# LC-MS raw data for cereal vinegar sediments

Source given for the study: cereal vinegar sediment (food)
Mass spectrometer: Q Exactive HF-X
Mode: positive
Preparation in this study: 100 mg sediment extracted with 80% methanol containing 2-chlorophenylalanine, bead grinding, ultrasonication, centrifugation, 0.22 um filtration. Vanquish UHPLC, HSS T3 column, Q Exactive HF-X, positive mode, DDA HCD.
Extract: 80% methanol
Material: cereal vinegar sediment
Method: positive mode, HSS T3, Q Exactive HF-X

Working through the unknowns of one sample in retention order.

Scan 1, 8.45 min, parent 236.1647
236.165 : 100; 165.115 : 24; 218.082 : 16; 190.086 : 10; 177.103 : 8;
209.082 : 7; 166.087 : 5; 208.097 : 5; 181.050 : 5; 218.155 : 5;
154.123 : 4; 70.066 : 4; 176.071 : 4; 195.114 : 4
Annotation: Ion C14H22NO2+, likely [M+H]+ of C14H21NO2; structure open.

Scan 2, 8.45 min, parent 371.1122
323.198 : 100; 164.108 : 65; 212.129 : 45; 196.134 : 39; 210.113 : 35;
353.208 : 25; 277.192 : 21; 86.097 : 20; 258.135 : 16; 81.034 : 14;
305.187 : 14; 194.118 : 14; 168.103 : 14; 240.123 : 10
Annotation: Small ions: 164.108 C10H14NO+, 86.097 C5H12N+, 81.034 C5H5O+.

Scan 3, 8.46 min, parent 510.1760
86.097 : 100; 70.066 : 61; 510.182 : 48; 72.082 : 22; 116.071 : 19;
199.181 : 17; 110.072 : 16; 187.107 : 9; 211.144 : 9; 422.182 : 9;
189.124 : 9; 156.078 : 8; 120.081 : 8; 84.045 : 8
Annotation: Small ions: 156.078 C6H10N3O2+, 120.081 C8H10N+, 116.071 C5H10NO2+, 110.072 C5H8N3+, 86.097 C5H12N+, 84.045 C4H6NO+, 72.082 C4H10N+, 70.066 C4H8N+.

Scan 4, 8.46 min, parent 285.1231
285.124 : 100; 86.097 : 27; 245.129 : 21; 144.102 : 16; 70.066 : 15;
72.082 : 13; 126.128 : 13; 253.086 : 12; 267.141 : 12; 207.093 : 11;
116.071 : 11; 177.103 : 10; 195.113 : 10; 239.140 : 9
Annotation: Tentative composition C16H17N2O3+.

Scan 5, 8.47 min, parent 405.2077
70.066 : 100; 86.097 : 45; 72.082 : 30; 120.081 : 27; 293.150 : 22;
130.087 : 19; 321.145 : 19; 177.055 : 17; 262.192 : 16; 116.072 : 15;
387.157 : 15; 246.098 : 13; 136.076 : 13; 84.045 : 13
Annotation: Small ions: 136.076 C8H10NO+, 130.087 C6H12NO2+, 120.081 C8H10N+, 116.072 C5H10NO2+, 86.097 C5H12N+, 84.045 C4H6NO+, 72.082 C4H10N+, 70.066 C4H8N+.

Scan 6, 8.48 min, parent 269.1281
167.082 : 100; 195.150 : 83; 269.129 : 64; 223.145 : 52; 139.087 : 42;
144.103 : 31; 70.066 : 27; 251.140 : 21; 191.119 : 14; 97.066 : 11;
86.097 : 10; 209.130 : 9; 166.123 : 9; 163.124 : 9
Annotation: Tentative composition C16H17N2O2+. The call may need more than this one scan.

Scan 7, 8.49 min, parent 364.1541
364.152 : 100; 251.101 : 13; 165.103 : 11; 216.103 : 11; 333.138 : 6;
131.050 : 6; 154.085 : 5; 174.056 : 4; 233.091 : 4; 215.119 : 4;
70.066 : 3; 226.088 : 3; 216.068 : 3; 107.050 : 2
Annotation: Small ions: 107.050 C7H7O+, 70.066 C4H8N+.

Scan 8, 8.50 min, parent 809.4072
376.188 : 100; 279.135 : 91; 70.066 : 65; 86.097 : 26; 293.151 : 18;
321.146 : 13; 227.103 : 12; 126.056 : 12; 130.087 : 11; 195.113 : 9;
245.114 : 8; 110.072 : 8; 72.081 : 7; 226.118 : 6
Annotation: Small ions: 130.087 C6H12NO2+, 126.056 C6H8NO2+, 110.072 C5H8N3+, 86.097 C5H12N+, 72.081 C4H10N+, 70.066 C4H8N+.
